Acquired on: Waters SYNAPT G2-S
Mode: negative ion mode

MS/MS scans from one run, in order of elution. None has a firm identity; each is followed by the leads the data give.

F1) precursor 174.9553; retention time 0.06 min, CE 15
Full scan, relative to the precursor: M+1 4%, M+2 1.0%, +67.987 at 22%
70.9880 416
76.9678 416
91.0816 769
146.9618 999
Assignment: Reads as inorganic or metal-containing ion. This scan alone may not settle the call.

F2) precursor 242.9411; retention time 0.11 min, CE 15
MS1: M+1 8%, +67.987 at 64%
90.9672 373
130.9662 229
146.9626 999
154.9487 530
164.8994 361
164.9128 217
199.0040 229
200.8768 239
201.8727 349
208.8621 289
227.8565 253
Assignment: Reads as inorganic or metal-containing ion. This scan alone may not settle the call.

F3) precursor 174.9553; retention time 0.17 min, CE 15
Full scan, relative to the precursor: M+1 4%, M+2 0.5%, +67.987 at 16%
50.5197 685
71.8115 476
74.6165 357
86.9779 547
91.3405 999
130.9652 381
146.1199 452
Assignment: Reads as inorganic or metal-containing ion. This scan alone may not settle the call.

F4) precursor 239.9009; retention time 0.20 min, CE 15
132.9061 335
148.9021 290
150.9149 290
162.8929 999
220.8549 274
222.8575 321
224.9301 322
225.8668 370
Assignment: Reads as inorganic or metal-containing ion. This scan alone may not settle the call.

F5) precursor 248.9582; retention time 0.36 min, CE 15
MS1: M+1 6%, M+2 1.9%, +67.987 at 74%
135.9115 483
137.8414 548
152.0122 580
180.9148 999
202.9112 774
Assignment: Reads as inorganic or metal-containing ion. This scan alone may not settle the call.

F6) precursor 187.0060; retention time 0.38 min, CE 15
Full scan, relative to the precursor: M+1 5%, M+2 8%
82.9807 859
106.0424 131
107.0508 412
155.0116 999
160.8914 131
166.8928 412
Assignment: Tentative composition C7H7O4S-. This scan alone may not settle the call. Much of the strong signal is not assigned to this ion.

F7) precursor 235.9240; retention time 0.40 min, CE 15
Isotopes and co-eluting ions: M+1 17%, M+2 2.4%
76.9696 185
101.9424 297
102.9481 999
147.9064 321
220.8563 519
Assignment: Reads as inorganic or metal-containing ion.

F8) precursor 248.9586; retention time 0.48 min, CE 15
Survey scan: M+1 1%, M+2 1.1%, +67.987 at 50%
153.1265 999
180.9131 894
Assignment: Reads as inorganic or metal-containing ion. This scan alone may not settle the call.

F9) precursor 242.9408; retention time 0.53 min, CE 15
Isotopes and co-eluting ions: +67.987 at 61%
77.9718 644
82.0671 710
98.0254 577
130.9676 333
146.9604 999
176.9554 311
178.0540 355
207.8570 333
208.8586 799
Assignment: Reads as inorganic or metal-containing ion. This scan alone may not settle the call.

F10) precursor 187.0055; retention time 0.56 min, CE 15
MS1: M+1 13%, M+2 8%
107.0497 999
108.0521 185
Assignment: Ion C7H7O4S-, likely [M-H]- of C7H8O4S; structure open. This scan alone may not settle the call.
Candidates for C7H8O4S [M-H]-, with the chance of each: p-Cresol sulfate, Cc1ccc(OS(=O)(=O)O)cc1: 0.11; o-cresol sulfate, Cc1ccccc1OS(=O)(=O)O: 0.06; none of these: 0.83

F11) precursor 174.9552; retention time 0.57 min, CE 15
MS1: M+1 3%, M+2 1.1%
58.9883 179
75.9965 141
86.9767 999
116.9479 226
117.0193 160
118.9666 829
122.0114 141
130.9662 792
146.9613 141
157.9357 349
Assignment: Reads as inorganic or metal-containing ion.

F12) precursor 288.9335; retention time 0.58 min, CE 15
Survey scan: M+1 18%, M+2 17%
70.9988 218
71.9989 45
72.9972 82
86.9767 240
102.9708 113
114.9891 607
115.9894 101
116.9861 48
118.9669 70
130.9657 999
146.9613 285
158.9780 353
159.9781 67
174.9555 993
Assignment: Reads as inorganic or metal-containing ion.

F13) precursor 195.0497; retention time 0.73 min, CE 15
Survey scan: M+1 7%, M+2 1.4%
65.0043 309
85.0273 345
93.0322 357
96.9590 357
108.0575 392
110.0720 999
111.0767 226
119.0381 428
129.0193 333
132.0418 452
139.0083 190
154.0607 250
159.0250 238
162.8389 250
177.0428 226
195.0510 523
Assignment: Tentative composition C6H11O7-. Much of the strong signal is not assigned to this ion.

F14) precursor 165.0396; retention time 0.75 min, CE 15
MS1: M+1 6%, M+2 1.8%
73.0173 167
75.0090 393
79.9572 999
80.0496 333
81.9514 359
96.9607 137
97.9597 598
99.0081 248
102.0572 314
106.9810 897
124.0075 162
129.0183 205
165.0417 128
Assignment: Fragment formulas: 99.0081 C4H3O3-, 75.0090 C2H3O3-. Tentative composition C5H9O6-. Much of the strong signal is not assigned to this ion.

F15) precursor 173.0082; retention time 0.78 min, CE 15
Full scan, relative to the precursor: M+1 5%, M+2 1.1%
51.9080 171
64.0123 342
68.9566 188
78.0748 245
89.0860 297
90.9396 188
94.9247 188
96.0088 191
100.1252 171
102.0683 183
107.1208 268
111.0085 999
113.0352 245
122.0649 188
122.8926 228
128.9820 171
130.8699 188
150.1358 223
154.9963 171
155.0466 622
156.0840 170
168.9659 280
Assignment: Tentative composition C6H5O6-. Much of the strong signal is not assigned to this ion.

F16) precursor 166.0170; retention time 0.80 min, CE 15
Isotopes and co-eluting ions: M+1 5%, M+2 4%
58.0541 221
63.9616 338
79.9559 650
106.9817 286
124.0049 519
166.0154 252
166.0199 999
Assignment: Ion formula C4H8NO4S-; adduct and structure open. This scan alone may not settle the call.

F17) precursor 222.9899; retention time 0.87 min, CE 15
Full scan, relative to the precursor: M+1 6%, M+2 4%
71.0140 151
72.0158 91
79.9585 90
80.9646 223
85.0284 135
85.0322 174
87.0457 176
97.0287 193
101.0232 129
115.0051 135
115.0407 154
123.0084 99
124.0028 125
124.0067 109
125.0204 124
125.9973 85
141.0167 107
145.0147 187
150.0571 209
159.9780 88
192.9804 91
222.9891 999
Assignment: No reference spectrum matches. Formula: undetermined. Neutral losses: CH2O to 192.9804.

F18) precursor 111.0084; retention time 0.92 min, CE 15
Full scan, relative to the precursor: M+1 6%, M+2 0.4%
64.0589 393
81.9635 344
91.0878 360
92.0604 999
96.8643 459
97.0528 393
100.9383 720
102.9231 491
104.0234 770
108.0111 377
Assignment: Tentative composition C5H3O3-. Much of the strong signal is not assigned to this ion.

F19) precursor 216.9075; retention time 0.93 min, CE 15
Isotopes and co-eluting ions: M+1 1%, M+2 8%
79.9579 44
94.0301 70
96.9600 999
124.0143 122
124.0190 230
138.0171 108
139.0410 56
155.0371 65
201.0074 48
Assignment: Reads as inorganic or metal-containing ion.

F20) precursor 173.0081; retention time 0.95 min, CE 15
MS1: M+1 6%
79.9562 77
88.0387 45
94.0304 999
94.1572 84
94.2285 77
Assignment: Tentative composition C6H5O6-. This scan alone may not settle the call. Much of the strong signal is not assigned to this ion.

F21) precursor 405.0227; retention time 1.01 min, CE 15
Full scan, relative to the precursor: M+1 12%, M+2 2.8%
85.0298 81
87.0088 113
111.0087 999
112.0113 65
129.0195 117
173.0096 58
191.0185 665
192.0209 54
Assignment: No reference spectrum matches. Candidate ion formulas, none certain: C17H13N2O6S2- (88% of fragment height).

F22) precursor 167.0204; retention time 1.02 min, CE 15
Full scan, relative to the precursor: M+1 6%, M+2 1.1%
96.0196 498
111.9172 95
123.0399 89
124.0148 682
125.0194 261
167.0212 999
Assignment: Fragments: 124.0148 C4H2N3O2-, 96.0196 C3H2N3O-. Tentatively Uric acid, O=c1[nH]c(=O)c2[nH]c(O)nc2[nH]1 (C5H4N4O3, [M-H]-). Class: Imidazopyrimidines.
Candidates for C5H4N4O3 [M-H]-, with the chance of each: Uric acid, O=c1[nH]c(=O)c2[nH]c(O)nc2[nH]1: 0.60; 2,4-dihydro-1H-pyrazolo[4,3-d]pyrimidine-3,5,7-trione, O=c1[nH]c(=O)c2[nH][nH]c(=O)c2[nH]1: 0.05; none of these: 0.35
